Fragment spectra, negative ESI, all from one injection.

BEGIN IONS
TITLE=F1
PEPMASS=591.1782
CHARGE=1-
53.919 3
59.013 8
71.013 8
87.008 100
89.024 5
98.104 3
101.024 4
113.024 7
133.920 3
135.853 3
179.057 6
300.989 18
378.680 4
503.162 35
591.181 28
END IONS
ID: Ion formula probably C21H35O19-. Retention time: 1.6 min. Energy setting: 40.
Assigned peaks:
- 59.013: C2H3O2-
- 71.013: C3H3O2-
- 87.008: C3H3O3-
- 89.024: C3H5O3-
- 113.024: C5H5O3-
- 300.989: C3H9O16-
- 591.181: C21H35O19- precursor

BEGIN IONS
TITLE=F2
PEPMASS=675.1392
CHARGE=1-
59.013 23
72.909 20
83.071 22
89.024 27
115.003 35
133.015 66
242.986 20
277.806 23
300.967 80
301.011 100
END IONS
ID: No confident match or formula. Retention time: 1.6 min. Energy setting: 40.

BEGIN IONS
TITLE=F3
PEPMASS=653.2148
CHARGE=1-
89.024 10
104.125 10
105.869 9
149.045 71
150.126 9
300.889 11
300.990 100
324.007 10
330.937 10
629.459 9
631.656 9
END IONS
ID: Unassigned. Retention time: 1.6 min. Energy setting: 40.

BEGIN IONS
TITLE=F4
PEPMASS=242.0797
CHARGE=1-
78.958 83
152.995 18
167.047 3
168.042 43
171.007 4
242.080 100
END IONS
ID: Tentative formulas, best first: C7H17NO6P- (92% of fragment height). If right, neutral C7H18NO6P, [M-H]-. Assuming C7H17NO6P-: fragments: 168.042 C4H11NO4P-, 152.995 C3H6O5P-, 78.958 O3P-. Retention time: 1.6 min. Energy setting: 40.

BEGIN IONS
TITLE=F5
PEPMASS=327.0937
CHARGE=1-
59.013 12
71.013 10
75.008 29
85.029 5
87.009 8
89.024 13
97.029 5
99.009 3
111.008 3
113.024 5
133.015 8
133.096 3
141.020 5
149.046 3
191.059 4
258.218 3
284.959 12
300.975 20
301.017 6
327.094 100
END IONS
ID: Unknown. Retention time: 1.6 min. Energy setting: 40.

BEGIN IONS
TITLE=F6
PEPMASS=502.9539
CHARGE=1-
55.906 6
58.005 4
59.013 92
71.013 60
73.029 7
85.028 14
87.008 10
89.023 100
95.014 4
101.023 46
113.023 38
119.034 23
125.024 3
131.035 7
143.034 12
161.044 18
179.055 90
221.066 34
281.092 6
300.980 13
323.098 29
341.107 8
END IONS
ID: Unassigned. The spectrum may be mixed. Retention time: 1.6 min. Energy setting: 40.

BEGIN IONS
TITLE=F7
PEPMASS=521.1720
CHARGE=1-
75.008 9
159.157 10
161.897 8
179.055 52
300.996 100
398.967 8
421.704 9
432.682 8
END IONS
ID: Ion formula probably C18H33O17-. Another ion of the same compound would help confirm this. Some main peaks are unassigned, so the spectrum may be mixed. Retention time: 1.6 min. Energy setting: 40.

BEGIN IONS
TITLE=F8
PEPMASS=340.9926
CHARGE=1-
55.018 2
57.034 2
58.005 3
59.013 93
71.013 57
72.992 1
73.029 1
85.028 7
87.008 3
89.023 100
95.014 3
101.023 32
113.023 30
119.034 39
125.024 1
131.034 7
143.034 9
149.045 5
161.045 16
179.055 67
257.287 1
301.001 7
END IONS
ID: No confident match or formula. The spectrum may be mixed. Retention time: 1.6 min. Energy setting: 40.

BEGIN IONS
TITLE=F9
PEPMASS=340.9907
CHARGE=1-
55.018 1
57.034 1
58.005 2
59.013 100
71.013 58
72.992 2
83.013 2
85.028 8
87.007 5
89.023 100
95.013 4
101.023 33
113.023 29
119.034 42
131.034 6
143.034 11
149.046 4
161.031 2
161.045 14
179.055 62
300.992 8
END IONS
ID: No annotation. The spectrum may be mixed. Retention time: 1.7 min. Energy setting: 40.

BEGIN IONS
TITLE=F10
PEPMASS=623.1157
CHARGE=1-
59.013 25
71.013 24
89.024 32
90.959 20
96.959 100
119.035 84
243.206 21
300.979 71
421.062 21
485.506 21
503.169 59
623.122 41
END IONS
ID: No annotation. Retention time: 1.7 min. Energy setting: 40.

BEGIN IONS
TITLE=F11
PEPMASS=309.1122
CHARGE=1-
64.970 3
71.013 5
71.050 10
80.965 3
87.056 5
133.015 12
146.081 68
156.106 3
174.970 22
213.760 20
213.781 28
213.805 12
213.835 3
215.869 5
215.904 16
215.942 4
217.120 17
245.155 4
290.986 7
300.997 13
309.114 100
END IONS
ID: Not annotated. Retention time: 1.7 min. Energy setting: 40.

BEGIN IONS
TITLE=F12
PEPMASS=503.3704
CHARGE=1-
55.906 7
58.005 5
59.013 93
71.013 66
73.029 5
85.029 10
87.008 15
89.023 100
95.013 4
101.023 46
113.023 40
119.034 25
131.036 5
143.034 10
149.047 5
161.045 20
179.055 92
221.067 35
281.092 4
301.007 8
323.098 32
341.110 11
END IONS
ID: Not annotated. The spectrum may be mixed. Retention time: 1.7 min. Energy setting: 40.

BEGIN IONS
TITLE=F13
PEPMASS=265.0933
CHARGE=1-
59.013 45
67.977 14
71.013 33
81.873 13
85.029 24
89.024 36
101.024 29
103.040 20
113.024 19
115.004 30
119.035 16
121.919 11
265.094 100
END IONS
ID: Losses from the precursor: C6H10O4 to 119.035, C6H10O5 to 103.040, C6H12O6 to 85.029. Tentative formulas, best first: C10H17O8- (65% of fragment height); C11H21O3S2- (65% of fragment height). If right, neutral C10H18O8, [M-H]-. Assuming C10H17O8-: main product ions: 119.035 C4H7O4-, 115.004 C4H3O4-, 113.024 C5H5O3-, 103.040 C4H7O3-, 101.024 C4H5O3-, 89.024 C3H5O3-, 85.029 C4H5O2-, 71.013 C3H3O2-, 59.013 C2H3O2-. Retention time: 1.7 min. Energy setting: 40.

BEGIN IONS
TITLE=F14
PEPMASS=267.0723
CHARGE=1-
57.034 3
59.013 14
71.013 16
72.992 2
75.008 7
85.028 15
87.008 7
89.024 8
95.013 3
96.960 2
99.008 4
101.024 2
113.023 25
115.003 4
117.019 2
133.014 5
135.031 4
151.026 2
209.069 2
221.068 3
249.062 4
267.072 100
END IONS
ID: Losses from the precursor: C6H12O6 to 87.008. Retention time: 1.7 min. Energy setting: 40.

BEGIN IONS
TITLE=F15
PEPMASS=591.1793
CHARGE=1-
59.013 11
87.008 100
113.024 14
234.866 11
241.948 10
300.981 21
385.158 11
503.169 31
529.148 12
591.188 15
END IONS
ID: Likely formula C21H36O19 ([M-H]-, ion C21H35O19-). Retention time: 1.7 min. Energy setting: 40.
Chance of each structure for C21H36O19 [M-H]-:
- O=C(O)C1(O)CC(O)C(OC2OC(C(O)CO)C(O)C(OC3OC(CO)C(O)C(O)C3O)C2O)C(C(O)CO)O1 (in silico) 6%
- alpha-KDN-(2->3)-Galp-(1->4)-Glcp, O=C(O)C1(OC2C(O)C(CO)OC(OC3C(CO)OC(O)C(O)C3O)C2O)CC(O)C(O)C(C(O)C(O)CO)O1 6%
- O=C(O)C1(OCC2OC(OC3C(CO)OC(O)C(O)C3O)C(O)C(O)C2O)CC(O)C(O)C(C(O)C(O)CO)O1 4%
- O=C(O)C1(O)CC(O)C(O)C(C(O)C(CO)OC2OC(CO)C(O)C(OC3OC(CO)C(O)C(O)C3O)C2O)O1 (in silico) 3%
- something else 81%
Assigned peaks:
- 59.013: C2H3O2-
- 87.008: C3H3O3-
- 113.024: C5H5O3-

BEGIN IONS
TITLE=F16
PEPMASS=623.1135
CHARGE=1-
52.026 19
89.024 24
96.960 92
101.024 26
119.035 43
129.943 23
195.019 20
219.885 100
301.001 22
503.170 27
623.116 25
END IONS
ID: No annotation. Retention time: 1.7 min. Energy setting: 40.

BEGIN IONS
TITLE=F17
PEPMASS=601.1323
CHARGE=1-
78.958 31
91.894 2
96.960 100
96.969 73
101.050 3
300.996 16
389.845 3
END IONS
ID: Likely inorganic or metal-containing ion. Retention time: 1.7 min. Energy setting: 40.

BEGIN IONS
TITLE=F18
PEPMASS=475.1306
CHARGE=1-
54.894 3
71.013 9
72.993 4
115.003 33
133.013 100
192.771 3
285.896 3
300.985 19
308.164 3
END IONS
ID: Ion formula probably C16H27O16-. Retention time: 1.7 min. Energy setting: 40.
Assigned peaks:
- 71.013: C3H3O2-
- 115.003: C4H3O4-
- 133.013: C4H5O5-

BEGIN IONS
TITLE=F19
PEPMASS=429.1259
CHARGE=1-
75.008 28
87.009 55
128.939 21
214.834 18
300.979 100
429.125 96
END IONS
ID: No confident match or formula. Retention time: 1.7 min. Energy setting: 40.

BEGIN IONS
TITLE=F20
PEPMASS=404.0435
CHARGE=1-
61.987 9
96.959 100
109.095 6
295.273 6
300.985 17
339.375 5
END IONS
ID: Likely inorganic or metal-containing ion. Retention time: 1.7 min. Energy setting: 40.

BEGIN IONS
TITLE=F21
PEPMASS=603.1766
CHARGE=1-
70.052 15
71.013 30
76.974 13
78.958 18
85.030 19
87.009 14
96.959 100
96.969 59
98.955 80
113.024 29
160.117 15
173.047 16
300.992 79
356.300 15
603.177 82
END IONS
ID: Ion formula probably C22H35O19-. This scan alone may not settle the call. Some main peaks are unassigned, so the spectrum may be mixed. Retention time: 1.7 min. Energy setting: 40.

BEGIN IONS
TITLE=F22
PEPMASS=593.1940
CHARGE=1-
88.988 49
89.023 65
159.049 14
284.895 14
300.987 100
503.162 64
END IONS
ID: Ion formula probably C21H37O19-. This scan alone may not settle the call. Retention time: 1.7 min. Energy setting: 40.
Assigned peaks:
- 88.988: C2HO4-
- 89.023: C3H5O3-
- 300.987: C3H9O16-

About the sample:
Organism or sample type: Triticum aestivum
MS platform: Thermo Q Exactive HF-X Orbitrap
Preparation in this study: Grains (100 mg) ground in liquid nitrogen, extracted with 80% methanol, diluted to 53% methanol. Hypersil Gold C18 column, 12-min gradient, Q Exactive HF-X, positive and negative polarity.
Run details: material: grain; extract: 80% methanol; strain: Zhoumai 22; method: negative polarity, C18; chromatography: Reversed phase; Thermo Hypersil GOLD C18 (100 x 2.1mm, 1.9um)
Study: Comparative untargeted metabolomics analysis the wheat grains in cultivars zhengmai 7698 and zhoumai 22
